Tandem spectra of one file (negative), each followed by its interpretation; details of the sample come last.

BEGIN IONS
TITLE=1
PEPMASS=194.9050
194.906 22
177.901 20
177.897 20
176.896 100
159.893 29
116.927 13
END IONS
Reads as inorganic or metal-containing ion. Eluted at 12.1 min.

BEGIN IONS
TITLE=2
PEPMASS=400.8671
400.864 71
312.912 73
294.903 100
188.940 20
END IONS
Reads as inorganic or metal-containing ion. Eluted at 12.1 min.

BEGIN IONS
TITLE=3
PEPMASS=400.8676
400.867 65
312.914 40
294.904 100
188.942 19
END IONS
Reads as inorganic or metal-containing ion. Eluted at 12.1 min.

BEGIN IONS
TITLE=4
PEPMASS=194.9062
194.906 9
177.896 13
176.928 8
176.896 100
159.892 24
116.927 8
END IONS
Reads as inorganic or metal-containing ion. Eluted at 12.1 min.

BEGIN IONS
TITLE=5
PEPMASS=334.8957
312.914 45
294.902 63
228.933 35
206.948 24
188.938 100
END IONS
Reads as inorganic or metal-containing ion. Eluted at 12.1 min.

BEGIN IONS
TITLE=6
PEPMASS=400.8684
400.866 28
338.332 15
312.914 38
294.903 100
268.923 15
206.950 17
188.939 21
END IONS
Reads as inorganic or metal-containing ion. Eluted at 12.1 min.

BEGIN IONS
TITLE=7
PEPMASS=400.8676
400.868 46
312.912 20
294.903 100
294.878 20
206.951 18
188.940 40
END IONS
Reads as inorganic or metal-containing ion. Eluted at 12.1 min.

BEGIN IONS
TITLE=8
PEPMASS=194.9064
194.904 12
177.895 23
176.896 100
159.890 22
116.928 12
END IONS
Reads as inorganic or metal-containing ion. Eluted at 12.2 min.

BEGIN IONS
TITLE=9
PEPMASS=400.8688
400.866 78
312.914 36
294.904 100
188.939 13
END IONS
Reads as inorganic or metal-containing ion. Eluted at 12.2 min.

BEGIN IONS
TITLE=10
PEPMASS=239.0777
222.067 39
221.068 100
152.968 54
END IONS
Composition C8H15O8-; not identified further. This scan alone may not settle the call. Eluted at 13.6 min.

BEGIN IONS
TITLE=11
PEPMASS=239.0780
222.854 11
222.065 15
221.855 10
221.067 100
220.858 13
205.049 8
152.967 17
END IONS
Ion C8H15O8-, likely [M-H]- of C8H16O8; structure open. This scan alone may not settle the call. Eluted at 13.6 min.
Assigned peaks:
- 152.967: C2HO8- (loss of C6H14)
- 221.067: C8H13O7- (loss of H2O)

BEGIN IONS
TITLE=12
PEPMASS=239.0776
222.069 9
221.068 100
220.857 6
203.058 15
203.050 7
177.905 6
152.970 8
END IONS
Composition C8H15O8-; not identified further. This scan alone may not settle the call. Eluted at 13.7 min.

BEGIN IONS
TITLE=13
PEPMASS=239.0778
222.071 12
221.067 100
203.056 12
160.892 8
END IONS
Ion C8H15O8-, likely [M-H]- of C8H16O8; structure open. This scan alone may not settle the call. Eluted at 13.7 min.
Ranked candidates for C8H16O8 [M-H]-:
- 0.05 3,4,5,6,7,8-hexahydroxyoctanoic acid, O=C(O)CC(O)C(O)C(O)C(O)C(O)CO
- 0.05 cyclooctane-1,2,3,4,5,6,7,8-octol, OC1C(O)C(O)C(O)C(O)C(O)C(O)C1O
- 0.03 2,4,5,6,7,8-hexahydroxyoctanoic acid, O=C(O)C(O)CC(O)C(O)C(O)C(O)CO (in silico)
- 0.87 none of these
Assigned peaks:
- 203.056: C8H11O6- (loss of 2 H2O)
- 221.067: C8H13O7- (loss of H2O)

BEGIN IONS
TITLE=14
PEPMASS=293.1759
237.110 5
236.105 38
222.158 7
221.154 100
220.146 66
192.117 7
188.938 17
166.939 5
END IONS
Tentatively CC(C)(C)C1=CC(O)(CCC(=O)O)C=C(C(C)(C)C)C1=O or a related isomer (C17H26O4, [M-H]-). Eluted at 13.7 min.
Ranked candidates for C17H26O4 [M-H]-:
- 0.34 CC(C)(C)C1=CC(O)(CCC(=O)O)C=C(C(C)(C)C)C1=O
- 0.10 2-(3,5-ditert-butyl-4-hydroxyphenoxy)propanoic acid, CC(Oc1cc(C(C)(C)C)c(O)c(C(C)(C)C)c1)C(=O)O
- 0.56 none of these
Assigned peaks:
- 220.146: C14H20O2-•
- 221.154: C14H21O2- (loss of C3H4O2)
- 236.105: C13H16O4-•

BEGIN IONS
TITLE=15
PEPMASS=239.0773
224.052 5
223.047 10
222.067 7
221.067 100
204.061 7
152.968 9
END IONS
Ion C8H15O8-, likely [M-H]- of C8H16O8; structure open. This scan alone may not settle the call. Eluted at 13.7 min.
Assigned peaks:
- 152.968: C2HO8- (loss of C6H14)
- 221.067: C8H13O7- (loss of H2O)
- 223.047: C7H11O8- (loss of CH4)

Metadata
Species: Asparagopsis taxiformis
Instrument: Bruker timsTOF
Material: gametophyte thalli
Sampling year: 2021
Time: Summer
Run details: chromatography: Reversed phase; Phenomenex Kinetex C18 (50 x 2.1mm,1.7um); fractiontype: B'
Study: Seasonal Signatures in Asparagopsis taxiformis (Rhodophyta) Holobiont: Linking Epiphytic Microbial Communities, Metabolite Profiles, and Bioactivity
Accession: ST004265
